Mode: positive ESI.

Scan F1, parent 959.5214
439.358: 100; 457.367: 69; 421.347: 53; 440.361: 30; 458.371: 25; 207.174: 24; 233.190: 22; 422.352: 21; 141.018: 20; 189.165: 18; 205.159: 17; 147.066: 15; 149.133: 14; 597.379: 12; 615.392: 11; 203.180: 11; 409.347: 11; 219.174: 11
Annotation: Tentatively CC1OC(OC2C(OC3C(OC4CCC5(C)C(CCC6(C)C5CC=C5C7CC(C)(CO)CC(O)C7(C)CCC56C)C4(C)CO)OC(C(=O)O)C(O)C3O)OC(CO)C(O)C2O)C(O)C(O)C1O or a related isomer (C48H78O19, [M+H]+). Elutes at 5.0 min.
Assigned peaks: 615.392: C36H55O8+; 597.379: C36H53O7+; 457.367: C30H49O3+; 439.358: C30H47O2+; 421.347: C30H45O+; 409.347: C29H45O+; 233.190: C16H25O+; 219.174: C15H23O+; 207.174: C14H23O+; 205.159: C14H21O+; 203.180: C15H23+; 189.165: C14H21+; 149.133: C11H17+; 147.066: C6H11O4+; 141.018: C6H5O4+
Chance of each structure for C48H78O19 [M+H]+: CC1OC(OC2C(OC3C(OC4CCC5(C)C(CCC6(C)C5CC=C5C7CC(C)(CO)CC(O)C7(C)CCC56C)C4(C)CO)OC(C(=O)O)C(O)C3O)OC(CO)C(O)C2O)C(O)C(O)C1O 0.26; soyasaponin A3, CC1OC(OC2C(OC3C(OC4CCC5(C)C(CCC6(C)C5CC=C5C7CC(C)(C)C(O)C(O)C7(C)CCC56C)C4(C)CO)OC(C(=O)O)C(O)C3O)OC(CO)C(O)C2O)C(O)C(O)C1O 0.11; CC1OC(OC2C(OC3C(OC4CCC5(C)C(CCC6(C)C5CC=C5C7CC(C)(CO)C(C)C(O)C7(C)CCC56C)C4CO)OC(C(=O)O)C(O)C3O)OC(CO)C(O)C2O)C(O)C(O)C1O 0.05; other 0.58

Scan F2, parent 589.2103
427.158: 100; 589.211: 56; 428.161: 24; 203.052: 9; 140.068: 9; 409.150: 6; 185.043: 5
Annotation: C24H38NaO15+; most likely C24H38O15 as [M+Na]+. No structure assigned. Elutes at 3.6 min.
Assigned peaks: 589.211: C24H38NaO15+ precursor; 427.158: C18H28NaO10+; 185.043: C6H10NaO5+
Chance of each structure for C24H38O15 [M+Na]+: CC(=CC=CCC(C)C(O)CC(=O)O)C(=O)OCC1OC(OC2(CO)OC(CO)C(O)C2O)C(O)C(O)C1O 0.13; other 0.87

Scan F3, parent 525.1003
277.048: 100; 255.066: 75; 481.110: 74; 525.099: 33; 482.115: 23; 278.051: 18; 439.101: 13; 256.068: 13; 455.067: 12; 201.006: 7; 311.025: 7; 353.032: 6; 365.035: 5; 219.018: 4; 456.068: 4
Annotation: [M+Na]+ of C24H22O12; probably Malonyldaidzin, O=C(O)CC(=O)OCC1OC(Oc2ccc3c(=O)c(-c4ccc(O)cc4)coc3c2)C(O)C(O)C1O or a near isomer. Elutes at 3.9 min.
Assigned peaks: 525.099: C24H22NaO12+ precursor; 481.110: C23H22NaO10+; 439.101: C21H20NaO9+; 311.025: C9H11O12+; 277.048: C15H10NaO4+; 255.066: C15H11O4+
Chance of each structure for C24H22O12 [M+Na]+: Malonyldaidzin, O=C(O)CC(=O)OCC1OC(Oc2ccc3c(=O)c(-c4ccc(O)cc4)coc3c2)C(O)C(O)C1O 0.43; O=C(O)CC(=O)OCC1OC(Oc2cc(O)c3c(=O)c(-c4ccccc4)coc3c2)C(O)C(O)C1O 0.07; other 0.50

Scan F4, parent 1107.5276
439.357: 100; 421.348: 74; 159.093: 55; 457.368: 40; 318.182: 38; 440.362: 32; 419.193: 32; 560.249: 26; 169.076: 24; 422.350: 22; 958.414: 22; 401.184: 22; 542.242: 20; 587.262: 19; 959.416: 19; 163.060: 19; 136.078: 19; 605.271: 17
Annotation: Small ions: 159.093 C10H11N2+. Commonly read as 159.093 (tryptophan immonium), though other structures fit. Elutes at 5.0 min.

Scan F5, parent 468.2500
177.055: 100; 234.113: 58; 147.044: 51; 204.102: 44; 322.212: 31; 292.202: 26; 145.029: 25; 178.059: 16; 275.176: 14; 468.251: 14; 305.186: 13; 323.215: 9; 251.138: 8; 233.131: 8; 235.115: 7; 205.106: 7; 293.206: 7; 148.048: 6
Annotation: Tentatively COc1cc(C=CC(=O)NCCCCN(CCCN)C(=O)C=Cc2ccc(O)cc2)ccc1O or a related isomer (C26H33N3O5, [M+H]+). Likely class: Cinnamic acids and derivatives. Elutes at 3.9 min.
Assigned peaks: 468.251: C26H34N3O5+ precursor; 322.212: C17H28N3O3+; 305.186: C17H25N2O3+; 292.202: C16H26N3O2+; 275.176: C16H23N2O2+; 234.113: C13H16NO3+; 204.102: C12H14NO2+; 177.055: C10H9O3+; 147.044: C9H7O2+; 145.029: C9H5O2+
Chance of each structure for C26H33N3O5 [M+H]+: COc1cc(C=CC(=O)NCCCCN(CCCN)C(=O)C=Cc2ccc(O)cc2)ccc1O 0.12; COc1cc(C=CC(=O)NCCCCNCCCNC(=O)C=Cc2ccc(O)cc2)ccc1O 0.11; COc1cc(C=CC(=O)N(CCCCN)CCCNC(=O)C=Cc2ccc(O)cc2)ccc1O 0.10; COc1cc(C=CC(=O)NCCCNCCCCNC(=O)C=Cc2ccc(O)cc2)ccc1O 0.05; other 0.62

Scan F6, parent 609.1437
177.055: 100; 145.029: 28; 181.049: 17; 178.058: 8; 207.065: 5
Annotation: Best ion formula, uncertain: C27H29O16+. Elutes at 4.3 min.
Assigned peaks: 207.065: C11H11O4+; 177.055: C10H9O3+; 145.029: C9H5O2+

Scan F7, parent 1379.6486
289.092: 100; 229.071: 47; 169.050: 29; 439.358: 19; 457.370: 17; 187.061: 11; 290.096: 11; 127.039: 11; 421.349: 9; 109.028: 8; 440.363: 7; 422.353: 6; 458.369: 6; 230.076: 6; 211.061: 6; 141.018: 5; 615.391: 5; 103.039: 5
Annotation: Best ion formula, uncertain: C65H103O31+. Elutes at 5.1 min.
Assigned peaks: 457.370: C30H49O3+; 439.358: C30H47O2+; 421.349: C30H45O+; 289.092: C12H17O8+; 229.071: C10H13O6+; 211.061: C10H11O5+; 187.061: C8H11O5+; 169.050: C8H9O4+; 141.018: C6H5O4+; 127.039: C6H7O3+; 109.028: C6H5O2+; 103.039: C4H7O3+

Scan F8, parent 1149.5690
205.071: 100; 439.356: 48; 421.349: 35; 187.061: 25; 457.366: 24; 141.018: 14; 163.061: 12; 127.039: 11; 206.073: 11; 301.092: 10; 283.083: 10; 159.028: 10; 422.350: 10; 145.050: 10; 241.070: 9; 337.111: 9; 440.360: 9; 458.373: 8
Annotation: Tentatively CC(=O)OC1C(OC2OC(C)C(O)C(O)C2O)C(C)(C)CC2C3=CCC4C5(C)CCC(OC6OC(C(=O)O)C(O)C(OC7OC(CO)C(O)C7O)C6OC6OC(CO)C(O)C(O)C6O)C(C)(C)C5CCC4(C)C3(C)CC(O)C21CO or a related isomer (C55H88O25, [M+H]+). Elutes at 4.7 min.
Assigned peaks: 301.092: C13H17O8+; 205.071: C8H13O6+; 187.061: C8H11O5+; 163.061: C6H11O5+; 159.028: C6H7O5+; 145.050: C6H9O4+; 141.018: C6H5O4+; 127.039: C6H7O3+

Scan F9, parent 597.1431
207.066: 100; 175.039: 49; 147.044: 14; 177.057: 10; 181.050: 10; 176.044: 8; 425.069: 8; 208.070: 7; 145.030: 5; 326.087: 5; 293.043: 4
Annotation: Best ion formula, uncertain: C26H29O16+. Elutes at 4.1 min.
Assigned peaks: 207.066: C11H11O4+; 181.050: C9H9O4+; 175.039: C10H7O3+; 147.044: C9H7O2+

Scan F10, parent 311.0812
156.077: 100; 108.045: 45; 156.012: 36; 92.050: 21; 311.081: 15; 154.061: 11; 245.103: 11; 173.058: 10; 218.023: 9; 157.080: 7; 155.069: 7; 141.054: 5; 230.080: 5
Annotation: Likely Sulfadimethoxine, COc1cc(NS(=O)(=O)c2ccc(N)cc2)nc(OC)n1 (C12H14N4O4S, [M+H]+). Likely class: Benzene and substituted derivatives. Elutes at 4.3 min.
Assigned peaks: 311.081: C12H15N4O4S+ precursor; 245.103: C12H13N4O2+; 218.023: C6H8N3O4S+ (*S(=O)(=O)Nc1cc(OC)nc(OC)n1); 156.077: C6H10N3O2+ (*Nc1cc(OC)nc(OC)n1); 156.012: C6H6NO2S+ (*S(=O)(=O)c1ccc(N)cc1); 154.061: C6H8N3O2+ (*Nc1cc(OC)nc(OC)n1); 108.045: C6H6NO+; 92.050: C6H6N+ (*c1ccc(N)cc1)
Chance of each structure for C12H14N4O4S [M+H]+: Sulfadimethoxine, COc1cc(NS(=O)(=O)c2ccc(N)cc2)nc(OC)n1 0.79; sulphamoprine, COc1cc(OC)nc(NS(=O)(=O)c2ccc(N)cc2)n1 0.09; Sulfadoxine, COc1ncnc(NS(=O)(=O)c2ccc(N)cc2)c1OC 0.05; other 0.07

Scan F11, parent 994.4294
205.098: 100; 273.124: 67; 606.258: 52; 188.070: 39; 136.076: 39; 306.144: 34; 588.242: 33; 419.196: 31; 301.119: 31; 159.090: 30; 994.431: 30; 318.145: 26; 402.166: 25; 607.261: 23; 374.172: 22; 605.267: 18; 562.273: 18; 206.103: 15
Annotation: Small ions: 136.076 C8H10NO+. Commonly read as 136.076 (tyrosine immonium), though other structures fit. Elutes at 4.5 min.

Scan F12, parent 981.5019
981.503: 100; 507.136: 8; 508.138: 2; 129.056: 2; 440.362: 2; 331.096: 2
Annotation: Best ion formula, uncertain: C48H78NaO19+. Elutes at 5.0 min.
Assigned peaks: 981.503: C48H78NaO19+ precursor; 440.362: C28H49NaO2+•; 331.096: C21H15O4+; 129.056: C6H9O3+
Chance of each structure for C48H78O19 [M+Na]+: CC1OC(OC2C(OC3C(OC4CCC5(C)C(CCC6(C)C5CC=C5C7CC(C)(CO)CC(O)C7(C)CCC56C)C4(C)CO)OC(C(=O)O)C(O)C3O)OC(CO)C(O)C2O)C(O)C(O)C1O 0.06; soyasaponin A3, CC1OC(OC2C(OC3C(OC4CCC5(C)C(CCC6(C)C5CC=C5C7CC(C)(C)C(O)C(O)C7(C)CCC56C)C4(C)CO)OC(C(=O)O)C(O)C3O)OC(CO)C(O)C2O)C(O)C(O)C1O 0.04; CC1OC(OC2C(OC3C(OC4CCC5(C)C(CCC6(C)C5CC=C5C7CC(C)(CO)C(C)C(O)C7(C)CCC56C)C4CO)OC(C(=O)O)C(O)C3O)OC(CO)C(O)C2O)C(O)C(O)C1O 0.03; other 0.87

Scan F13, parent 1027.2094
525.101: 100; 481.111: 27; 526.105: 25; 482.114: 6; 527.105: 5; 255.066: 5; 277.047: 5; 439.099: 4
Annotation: Best ion formula, uncertain: C48H44NaO24+. Much of the strong signal is not assigned to this ion. Elutes at 3.9 min.

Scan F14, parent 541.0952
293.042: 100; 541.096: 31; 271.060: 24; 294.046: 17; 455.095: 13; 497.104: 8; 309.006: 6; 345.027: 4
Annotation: [M+Na]+ of C24H22O13; probably Malonylgenistin, O=C(O)CC(=O)OCC1OC(Oc2cc(O)c3c(=O)c(-c4ccc(O)cc4)coc3c2)C(O)C(O)C1O or a near isomer. Elutes at 4.2 min.
Assigned peaks: 541.096: C24H22NaO13+ precursor; 455.095: C21H20NaO10+; 309.006: C7H10NaO12+; 293.042: C15H10NaO5+; 271.060: C15H11O5+
Chance of each structure for C24H22O13 [M+Na]+: Malonylgenistin, O=C(O)CC(=O)OCC1OC(Oc2cc(O)c3c(=O)c(-c4ccc(O)cc4)coc3c2)C(O)C(O)C1O 0.23; O=C(O)CC(=O)OCC1OC(Oc2cc(O)c3c(=O)cc(-c4ccc(O)cc4)oc3c2)C(O)C(O)C1O 0.16; other 0.61

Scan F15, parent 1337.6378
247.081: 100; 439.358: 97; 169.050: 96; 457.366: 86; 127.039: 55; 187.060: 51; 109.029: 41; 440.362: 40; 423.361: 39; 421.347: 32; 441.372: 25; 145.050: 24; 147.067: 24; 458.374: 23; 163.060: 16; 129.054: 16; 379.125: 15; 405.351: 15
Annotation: Composition C63H101O30+; not identified further. Elutes at 4.9 min.
Assigned peaks: 439.358: C30H47O2+; 421.347: C30H45O+; 405.351: C30H45+; 379.125: C15H23O11+; 187.060: C8H11O5+; 169.050: C8H9O4+; 163.060: C6H11O5+; 145.050: C6H9O4+; 129.054: C6H9O3+; 127.039: C6H7O3+; 109.029: C6H5O2+

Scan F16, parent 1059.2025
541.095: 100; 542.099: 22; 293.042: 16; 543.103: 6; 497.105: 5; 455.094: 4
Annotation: Composition C48H44NaO26+; not identified further. Much of the strong signal is not assigned to this ion. Elutes at 4.2 min.

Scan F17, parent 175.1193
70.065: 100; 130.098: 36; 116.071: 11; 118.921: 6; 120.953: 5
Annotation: [M+H]+ of C6H14N4O2; probably Arginine, NC(N)=NCCCC(N)C(=O)O or a near isomer. Likely class: Carboxylic acids and derivatives. Elutes at 0.2 min.
Assigned peaks: 130.098: C5H12N3O+; 116.071: C5H10NO2+; 70.065: C4H8N+
Chance of each structure for C6H14N4O2 [M+H]+: Arginine, NC(N)=NCCCC(N)C(=O)O 0.29; other 0.71

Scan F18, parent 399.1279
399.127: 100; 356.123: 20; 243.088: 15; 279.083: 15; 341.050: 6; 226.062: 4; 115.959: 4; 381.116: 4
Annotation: Likely Riboflavin, Cc1cc2nc3c(=O)[nH]c(=O)nc-3n(CC(O)C(O)C(O)CO)c2cc1C (C17H20N4O6, [M+Na]+). Likely class: Pteridines and derivatives. Another ion of the same compound would help confirm this. Elutes at 3.3 min.
Assigned peaks: 399.127: C17H20N4NaO6+ precursor; 356.123: C16H19N3NaO5+; 341.050: C13H10N4NaO6+; 279.083: C10H14N3NaO5+•; 243.088: C12H11N4O2+ (*n1c2nc(=O)[nH]c(=O)c-2nc2cc(C)c(C)cc21); 226.062: C12H8N3O2+

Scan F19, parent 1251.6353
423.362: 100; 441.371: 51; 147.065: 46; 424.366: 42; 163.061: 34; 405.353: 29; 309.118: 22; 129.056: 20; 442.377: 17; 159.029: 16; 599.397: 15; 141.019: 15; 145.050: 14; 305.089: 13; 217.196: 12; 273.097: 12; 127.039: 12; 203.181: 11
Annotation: Tentatively CC1OC(OC2C(OC3C(OC4C(O)C(C(=O)O)OC(OC5CCC6(C)C(CCC7(C)C6CC=C6C8CC(C)(C)CCC8(CO)C(O)CC67C)C5(C)C)C4OC4OC(CO)C(O)C(O)C4O)OC(CO)C(O)C3O)OC(C)C(O)C2O)C(O)C(O)C1O or a related isomer (C60H98O27, [M+H]+). Elutes at 4.8 min.
Assigned peaks: 423.362: C30H47O+; 405.353: C30H45+; 309.118: C12H21O9+; 273.097: C12H17O7+; 217.196: C16H25+; 203.181: C15H23+; 163.061: C6H11O5+; 159.029: C6H7O5+; 147.065: C6H11O4+; 145.050: C6H9O4+; 141.019: C6H5O4+; 129.056: C6H9O3+; 127.039: C6H7O3+

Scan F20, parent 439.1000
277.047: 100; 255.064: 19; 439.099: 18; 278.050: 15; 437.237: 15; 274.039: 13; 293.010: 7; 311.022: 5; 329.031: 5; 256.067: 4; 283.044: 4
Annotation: C21H20NaO9+; most likely C21H20O9 as [M+Na]+. No structure assigned. Elutes at 3.5 min.

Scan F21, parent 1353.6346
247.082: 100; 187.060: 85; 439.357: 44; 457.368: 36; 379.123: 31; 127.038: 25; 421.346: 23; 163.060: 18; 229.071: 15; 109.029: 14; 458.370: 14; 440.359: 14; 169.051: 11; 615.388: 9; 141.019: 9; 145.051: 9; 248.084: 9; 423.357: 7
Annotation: Best ion formula, uncertain: C63H101O31+. Elutes at 4.8 min.
Assigned peaks: 457.368: C30H49O3+; 439.357: C30H47O2+; 421.346: C30H45O+; 379.123: C15H23O11+; 247.082: C10H15O7+; 229.071: C10H13O6+; 187.060: C8H11O5+; 163.060: C6H11O5+; 145.051: C6H9O4+; 141.019: C6H5O4+; 127.038: C6H7O3+; 109.029: C6H5O2+

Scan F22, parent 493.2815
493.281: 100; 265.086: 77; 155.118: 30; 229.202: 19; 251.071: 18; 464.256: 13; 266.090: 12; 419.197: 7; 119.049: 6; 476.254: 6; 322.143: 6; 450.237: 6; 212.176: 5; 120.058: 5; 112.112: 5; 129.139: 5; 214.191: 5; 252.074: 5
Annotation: Tentatively O=C1C2c3cc(ccc3OC2c2ccc(O)cc2)C2CC(O)=NCCCN1CCCCNCCCN2 or a related isomer (C28H36N4O4, [M+H]+). Elutes at 3.5 min.
Assigned peaks: 493.281: C28H37N4O4+ precursor; 476.254: C28H34N3O4+; 464.256: C27H34N3O4+; 419.197: C25H27N2O4+; 265.086: C17H13O3+; 251.071: C16H11O3+; 229.202: C11H25N4O+; 212.176: C11H22N3O+; 155.118: C8H15N2O+; 129.139: C7H17N2+; 119.049: C8H7O+; 112.112: C7H14N+
Chance of each structure for C28H36N4O4 [M+H]+: O=C1C2c3cc(ccc3OC2c2ccc(O)cc2)C2CC(O)=NCCCN1CCCCNCCCN2 0.35; O=C1CC2NCCCNCCCCN(CCCN1)C(=O)C=Cc1ccc(O)c(c1)Oc1ccc2cc1 0.12; O=C1CC2NCCCNCCCCN(CCCN1)C(=O)C1c3c(cccc32)OC1c1ccc(O)cc1 0.11; O=C1CC2NCCCCNCCCN(CCCN1)C(=O)C1c3cc2ccc3OC1c1ccc(O)cc1 0.06; other 0.36

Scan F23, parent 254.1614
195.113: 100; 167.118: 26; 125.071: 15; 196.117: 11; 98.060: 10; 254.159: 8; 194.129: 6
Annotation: Tentatively Verpacamide A, NC(N)=NCCCC1NC(=O)C2CCCN2C1=O or a related isomer (C11H19N5O2, [M+H]+). Likely class: Carboxylic acids and derivatives. Elutes at 0.4 min.
Assigned peaks: 254.159: C11H20N5O2+ precursor; 195.113: C10H15N2O2+; 194.129: C10H16N3O+; 167.118: C9H15N2O+; 125.071: C6H9N2O+; 98.060: C5H8NO+
Chance of each structure for C11H19N5O2 [M+H]+: Verpacamide A, NC(N)=NCCCC1NC(=O)C2CCCN2C1=O 0.68; other 0.32

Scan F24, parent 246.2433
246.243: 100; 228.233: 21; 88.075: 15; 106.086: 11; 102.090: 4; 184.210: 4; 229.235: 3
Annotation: Composition C14H32NO2+; not identified further. Likely class: Fatty Acyls. This scan alone may not settle the call. Elutes at 5.1 min.
Assigned peaks: 246.243: C14H32NO2+ precursor; 228.233: C14H30NO+

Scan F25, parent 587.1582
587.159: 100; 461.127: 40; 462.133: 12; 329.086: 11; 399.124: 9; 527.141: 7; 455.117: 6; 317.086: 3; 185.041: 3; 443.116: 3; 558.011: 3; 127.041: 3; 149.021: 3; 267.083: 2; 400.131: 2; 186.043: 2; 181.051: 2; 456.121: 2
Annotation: Tentatively Cc1occc(=O)c1OC1OC(COC(=O)CC(C)(O)CC(=O)O)C(O)C(O)C1OC1OCC(O)(CO)C1O or a related isomer (C23H32O16, [M+Na]+). Likely class: Saccharolipids. Elutes at 3.1 min.
Assigned peaks: 587.159: C23H32NaO16+ precursor; 461.127: C17H26NaO13+; 455.117: C18H24NaO12+; 443.116: C17H24NaO12+; 329.086: C12H18NaO9+; 317.086: C11H18NaO9+; 149.021: C6H6NaO3+
Chance of each structure for C23H32O16 [M+Na]+: Cc1occc(=O)c1OC1OC(COC(=O)CC(C)(O)CC(=O)O)C(O)C(O)C1OC1OCC(O)(CO)C1O 0.67; other 0.33

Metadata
Source given for the study: food metagenome
Instrument: maXis
Method: C18 RP-UHPLC maXis positive
Extract: methanol
Material: peanut powder with amylase
Study: Peanut powders and RUSF
